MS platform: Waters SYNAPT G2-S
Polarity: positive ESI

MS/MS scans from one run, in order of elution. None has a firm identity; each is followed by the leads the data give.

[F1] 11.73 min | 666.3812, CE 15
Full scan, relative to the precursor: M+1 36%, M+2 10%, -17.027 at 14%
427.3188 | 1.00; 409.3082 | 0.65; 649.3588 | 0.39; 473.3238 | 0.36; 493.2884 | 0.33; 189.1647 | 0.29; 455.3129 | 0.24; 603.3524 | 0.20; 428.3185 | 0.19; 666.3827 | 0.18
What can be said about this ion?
Tentative composition C35H56NO11+.

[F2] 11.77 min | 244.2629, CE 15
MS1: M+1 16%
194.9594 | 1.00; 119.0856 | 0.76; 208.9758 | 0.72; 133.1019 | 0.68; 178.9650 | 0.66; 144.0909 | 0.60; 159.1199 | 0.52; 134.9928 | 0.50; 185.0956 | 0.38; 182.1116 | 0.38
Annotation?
Tentative composition C15H34NO+. A better scan would help confirm this. Some main peaks are unassigned, so the spectrum may be mixed.

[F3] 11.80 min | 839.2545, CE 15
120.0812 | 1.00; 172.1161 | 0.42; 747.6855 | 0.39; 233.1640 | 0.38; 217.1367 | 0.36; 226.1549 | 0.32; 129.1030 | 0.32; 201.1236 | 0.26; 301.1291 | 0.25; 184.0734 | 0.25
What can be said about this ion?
By mass alone: 129.1030 C6H13N2O+, 120.0812 C8H10N+. The spectrum may be mixed.

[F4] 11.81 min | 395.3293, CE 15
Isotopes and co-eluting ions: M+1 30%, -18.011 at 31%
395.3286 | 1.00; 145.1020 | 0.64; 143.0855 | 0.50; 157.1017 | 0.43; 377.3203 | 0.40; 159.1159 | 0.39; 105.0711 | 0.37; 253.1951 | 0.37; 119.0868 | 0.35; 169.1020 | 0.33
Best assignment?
Precursor loses H2O to 377.3203. Candidate ion formulas, none certain: C28H43O+ (score 0.91, explains 49%). Under C28H43O+: main product ions: 377.3203 C28H41+, 253.1951 C19H25+, 169.1020 C13H13+, 157.1017 C12H13+, 145.1020 C11H13+, 143.0855 C11H11+.

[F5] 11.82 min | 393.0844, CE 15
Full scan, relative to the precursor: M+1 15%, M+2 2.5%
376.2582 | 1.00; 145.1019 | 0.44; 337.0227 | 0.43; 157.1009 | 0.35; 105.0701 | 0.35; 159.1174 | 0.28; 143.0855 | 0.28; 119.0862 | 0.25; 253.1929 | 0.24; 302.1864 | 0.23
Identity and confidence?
By mass alone: 159.1174 C12H15+, 157.1009 C12H13+, 145.1019 C11H13+, 143.0855 C11H11+, 119.0862 C9H11+, 105.0701 C8H9+.

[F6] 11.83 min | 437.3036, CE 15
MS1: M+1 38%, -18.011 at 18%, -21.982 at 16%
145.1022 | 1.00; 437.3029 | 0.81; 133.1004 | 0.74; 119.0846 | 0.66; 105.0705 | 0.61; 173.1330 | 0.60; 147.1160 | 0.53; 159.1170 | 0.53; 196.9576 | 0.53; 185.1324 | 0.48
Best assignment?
By mass alone: 173.1330 C13H17+, 159.1170 C12H15+, 145.1022 C11H13+, 105.0705 C8H9+.

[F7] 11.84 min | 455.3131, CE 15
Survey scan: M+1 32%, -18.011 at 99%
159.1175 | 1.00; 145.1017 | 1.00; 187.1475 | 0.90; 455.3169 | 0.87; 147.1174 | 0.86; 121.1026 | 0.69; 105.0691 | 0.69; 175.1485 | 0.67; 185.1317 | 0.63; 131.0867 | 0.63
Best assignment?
By mass alone: 159.1175 C12H15+, 147.1174 C11H15+, 145.1017 C11H13+.

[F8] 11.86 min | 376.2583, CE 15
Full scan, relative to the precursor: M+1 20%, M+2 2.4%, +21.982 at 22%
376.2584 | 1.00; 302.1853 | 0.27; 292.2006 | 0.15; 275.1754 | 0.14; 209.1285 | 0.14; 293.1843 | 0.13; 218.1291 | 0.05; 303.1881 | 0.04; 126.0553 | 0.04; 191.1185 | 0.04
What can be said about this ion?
Tentative composition C21H34N3O3+. The call may need more than this one scan.

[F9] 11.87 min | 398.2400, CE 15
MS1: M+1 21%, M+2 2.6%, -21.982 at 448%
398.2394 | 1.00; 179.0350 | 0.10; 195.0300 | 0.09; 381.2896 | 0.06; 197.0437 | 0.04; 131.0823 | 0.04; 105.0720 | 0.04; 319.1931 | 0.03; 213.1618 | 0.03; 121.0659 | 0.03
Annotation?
Unknown.

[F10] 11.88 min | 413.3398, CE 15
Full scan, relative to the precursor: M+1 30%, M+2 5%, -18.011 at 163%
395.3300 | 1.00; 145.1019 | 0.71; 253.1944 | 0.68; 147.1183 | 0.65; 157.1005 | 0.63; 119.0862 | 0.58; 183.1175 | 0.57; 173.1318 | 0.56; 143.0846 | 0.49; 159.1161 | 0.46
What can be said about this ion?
Tentative composition C28H45O2+. A better scan would help confirm this.

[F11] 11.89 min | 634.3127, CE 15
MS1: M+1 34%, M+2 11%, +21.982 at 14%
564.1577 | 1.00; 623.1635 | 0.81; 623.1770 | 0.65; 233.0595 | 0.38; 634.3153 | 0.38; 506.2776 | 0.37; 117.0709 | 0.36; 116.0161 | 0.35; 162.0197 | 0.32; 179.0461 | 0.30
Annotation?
By mass alone: 117.0709 C9H9+.

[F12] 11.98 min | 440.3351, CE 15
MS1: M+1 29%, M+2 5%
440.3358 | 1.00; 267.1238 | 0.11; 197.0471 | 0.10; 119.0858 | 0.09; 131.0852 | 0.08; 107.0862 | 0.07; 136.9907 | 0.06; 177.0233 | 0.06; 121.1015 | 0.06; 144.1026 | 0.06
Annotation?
Tentative composition C25H46NO5+. A better scan would help confirm this.

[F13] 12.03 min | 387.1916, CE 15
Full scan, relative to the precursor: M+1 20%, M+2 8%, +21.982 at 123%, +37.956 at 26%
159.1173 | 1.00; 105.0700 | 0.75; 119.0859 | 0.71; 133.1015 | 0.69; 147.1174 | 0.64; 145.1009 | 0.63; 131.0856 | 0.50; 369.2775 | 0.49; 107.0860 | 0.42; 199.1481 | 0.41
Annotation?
By mass alone: 159.1173 C12H15+, 147.1174 C11H15+, 145.1009 C11H13+, 133.1015 C10H13+, 131.0856 C10H11+, 119.0859 C9H11+, 107.0860 C8H11+, 105.0700 C8H9+. Candidate ion formulas, none certain: C19H32O6P+ (score 0.37, explains 90%).

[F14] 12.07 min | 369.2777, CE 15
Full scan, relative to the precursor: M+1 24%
268.2623 | 1.00; 369.2771 | 0.30 <precursor>; 159.1167 | 0.24 <C12H15+>; 119.0859 | 0.20 <C9H11+>; 105.0698 | 0.16 <C8H9+>; 133.1015 | 0.15 <C10H13+>; 131.0850 | 0.15 <C10H11+>; 147.1172 | 0.14 <C11H15+>; 269.2658 | 0.12; 185.1328 | 0.12 <C14H17+>
What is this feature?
Tentative composition C25H37O2+. A better scan would help confirm this. (p = 0.83).
Candidates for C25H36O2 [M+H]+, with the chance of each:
  Variecolin, C=C(C)C1CCC2(C)CCC3(C)CC4C(C)CC(=O)C4C(C=O)=CCC3C12 (19%)
  none of these (81%)

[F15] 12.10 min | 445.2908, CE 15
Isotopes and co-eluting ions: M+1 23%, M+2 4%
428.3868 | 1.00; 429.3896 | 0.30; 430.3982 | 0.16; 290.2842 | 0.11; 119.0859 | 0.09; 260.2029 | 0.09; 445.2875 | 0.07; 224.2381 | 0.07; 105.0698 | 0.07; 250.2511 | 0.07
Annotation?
By mass alone: 119.0859 C9H11+, 105.0698 C8H9+.

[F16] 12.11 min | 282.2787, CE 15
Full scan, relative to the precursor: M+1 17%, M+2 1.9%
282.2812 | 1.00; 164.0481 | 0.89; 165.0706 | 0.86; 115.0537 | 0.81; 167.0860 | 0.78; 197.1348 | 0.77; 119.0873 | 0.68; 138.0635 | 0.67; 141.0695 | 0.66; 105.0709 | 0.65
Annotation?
The ion is C18H36NO+. A better scan would help confirm this. Some main peaks are unassigned, so the spectrum may be mixed.

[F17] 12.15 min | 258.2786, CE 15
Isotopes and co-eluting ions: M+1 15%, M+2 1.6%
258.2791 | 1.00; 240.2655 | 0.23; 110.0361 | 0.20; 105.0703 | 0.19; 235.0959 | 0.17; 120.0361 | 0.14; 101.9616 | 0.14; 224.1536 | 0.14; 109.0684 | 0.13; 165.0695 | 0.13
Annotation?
The ion is C16H36NO+. A better scan would help confirm this.

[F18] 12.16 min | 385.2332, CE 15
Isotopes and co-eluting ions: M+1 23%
159.1167 | 1.00 <C12H15+>; 335.2355 | 0.86; 143.0861 | 0.81 <C11H11+>; 145.1008 | 0.80 <C11H13+>; 385.2290 | 0.78; 107.0870 | 0.69; 119.0849 | 0.67 <C9H11+>; 131.0879 | 0.61; 197.1344 | 0.60; 105.0703 | 0.58 <C8H9+>
Identity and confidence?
Tentative composition C22H34NaO4+. (p = 0.79)

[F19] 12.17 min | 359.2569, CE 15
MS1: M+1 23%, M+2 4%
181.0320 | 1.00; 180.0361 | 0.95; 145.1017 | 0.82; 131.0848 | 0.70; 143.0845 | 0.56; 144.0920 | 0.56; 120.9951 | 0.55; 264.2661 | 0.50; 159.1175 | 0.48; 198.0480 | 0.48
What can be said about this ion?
By mass alone: 159.1175 C12H15+, 145.1017 C11H13+.

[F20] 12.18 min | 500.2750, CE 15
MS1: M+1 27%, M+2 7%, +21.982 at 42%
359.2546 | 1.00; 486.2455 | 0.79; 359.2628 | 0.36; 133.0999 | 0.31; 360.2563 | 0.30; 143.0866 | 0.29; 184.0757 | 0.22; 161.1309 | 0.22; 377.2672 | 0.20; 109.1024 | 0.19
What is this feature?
The ion is C25H43NO7P+. A better scan would help confirm this.

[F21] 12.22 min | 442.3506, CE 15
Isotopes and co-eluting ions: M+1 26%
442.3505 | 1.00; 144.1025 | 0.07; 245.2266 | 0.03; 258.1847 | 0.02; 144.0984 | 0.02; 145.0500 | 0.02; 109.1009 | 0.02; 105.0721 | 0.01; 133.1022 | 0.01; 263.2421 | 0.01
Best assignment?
Candidate ion formulas, none certain: C25H48NO5+ (score 0.70, explains 51%). Under C25H48NO5+: peaks explained: 145.0500 C6H9O4+, 144.1025 C7H14NO2+, 133.1022 C10H13+, 109.1009 C8H13+.

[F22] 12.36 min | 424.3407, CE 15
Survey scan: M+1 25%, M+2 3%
424.3407 | 1.00 <precursor>; 144.1025 | 0.12 <C7H14NO2+>; 264.0698 | 0.05; 119.0857 | 0.03 <C9H11+>; 265.0760 | 0.03; 105.0708 | 0.02 <C8H9+>; 149.1323 | 0.02 <C11H17+>; 133.1019 | 0.02 <C10H13+>; 145.1034 | 0.02; 107.0855 | 0.02 <C8H11+>
Which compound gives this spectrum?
Tentative composition C25H46NO4+. (p = 0.67)

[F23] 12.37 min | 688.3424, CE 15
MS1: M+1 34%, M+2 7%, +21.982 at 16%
604.3008 | 1.00 <C29H49O11P+•>; 385.2724 | 0.80 <C18H42O6P+>; 586.2895 | 0.60; 188.0914 | 0.60 <C8H14NO4+>; 605.3038 | 0.34; 122.0605 | 0.25 <C7H8NO+>; 386.2763 | 0.23; 140.0706 | 0.22 <C7H10NO2+>; 587.2935 | 0.18; 652.3219 | 0.16
Annotation?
[M+H]+ of C33H54NO12P; a weak lead is CCC=CCC=CCC=CCC=CCC=CCC=CCCC(=O)OC(CO)COP(=O)(O)OCCNCC1(O)OCC(O)C(O)C1O or something close to it. (p = 0.51).
Candidates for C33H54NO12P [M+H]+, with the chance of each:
  CCC=CCC=CCC=CCC=CCC=CCC=CCCC(=O)OC(CO)COP(=O)(O)OCCNCC1(O)OCC(O)C(O)C1O (37%)
  CCC=CCC=CCC=CCC=CCC=CCC=CCCC(=O)OCC(O)COP(=O)(O)OCCNCC1(O)OCC(O)C(O)C1O (33%)
  none of these (30%)

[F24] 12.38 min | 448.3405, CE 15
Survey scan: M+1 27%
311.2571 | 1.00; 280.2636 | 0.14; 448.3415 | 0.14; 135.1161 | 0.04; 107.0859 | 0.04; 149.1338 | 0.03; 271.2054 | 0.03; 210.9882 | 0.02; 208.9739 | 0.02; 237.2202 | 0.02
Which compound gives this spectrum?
The ion is C27H46NO4+. A better scan would help confirm this.

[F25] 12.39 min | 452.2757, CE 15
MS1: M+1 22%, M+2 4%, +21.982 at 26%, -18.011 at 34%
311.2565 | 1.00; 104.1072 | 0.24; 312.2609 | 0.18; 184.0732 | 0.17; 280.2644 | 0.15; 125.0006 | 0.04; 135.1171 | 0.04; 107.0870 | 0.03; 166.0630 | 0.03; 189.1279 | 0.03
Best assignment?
The ion is C21H43NO7P+. A better scan would help confirm this.

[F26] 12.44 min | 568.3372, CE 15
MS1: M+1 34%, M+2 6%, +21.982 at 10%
184.0733 | 1.00 <C5H15NO4P+>; 125.0002 | 0.09 <C2H6O4P+>; 185.0765 | 0.05; 184.1295 | 0.02; 568.3369 | 0.02 <precursor>; 166.0629 | 0.01
Annotation?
Probably LPC 22:6, C30H50NO7P, as [M+H]+. (p = 0.83)

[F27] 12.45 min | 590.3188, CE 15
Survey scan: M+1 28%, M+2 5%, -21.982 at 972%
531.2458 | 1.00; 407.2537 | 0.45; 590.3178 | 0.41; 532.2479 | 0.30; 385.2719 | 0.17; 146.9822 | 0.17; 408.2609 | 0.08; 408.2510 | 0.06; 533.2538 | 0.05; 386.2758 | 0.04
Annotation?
The ion is C30H50NNaO7P+.

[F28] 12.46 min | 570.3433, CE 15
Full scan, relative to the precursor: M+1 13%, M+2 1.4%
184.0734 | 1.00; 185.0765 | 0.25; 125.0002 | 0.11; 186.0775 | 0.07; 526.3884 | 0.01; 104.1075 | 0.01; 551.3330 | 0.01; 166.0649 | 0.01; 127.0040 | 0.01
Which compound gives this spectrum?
A weak lead: LPC 22:6, C30H50NO7P, [M+H]+. What was isolated is the M+2 isotope of that ion. (p = 0.61)

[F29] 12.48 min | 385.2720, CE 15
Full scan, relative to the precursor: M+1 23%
131.0855 | 1.00 <C10H11+>; 105.0698 | 0.79 <C8H9+>; 119.0861 | 0.79 <C9H11+>; 117.0697 | 0.70 <C9H9+>; 129.0695 | 0.59 <C10H9+>; 128.0626 | 0.44 <C10H8+•>; 157.1013 | 0.39 <C12H13+>; 155.0864 | 0.30 <C12H11+>; 145.1009 | 0.29 <C11H13+>; 141.0708 | 0.29 <C11H9+>
Best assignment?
Tentative composition C25H37O3+. A better scan would help confirm this. (p = 0.74)

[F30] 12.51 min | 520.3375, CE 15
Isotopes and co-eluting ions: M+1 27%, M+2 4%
184.0735 | 1.00 <C5H15NO4P+>; 125.0001 | 0.09 <C2H6O4P+>; 185.0762 | 0.05; 520.3386 | 0.01 <precursor>; 166.0629 | 0.01; 502.3252 | 0.01
What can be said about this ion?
Ion C26H51NO7P+, likely [M+H]+ of C26H50NO7P; structure open. Class: Glycerophospholipids. (p = 0.96)
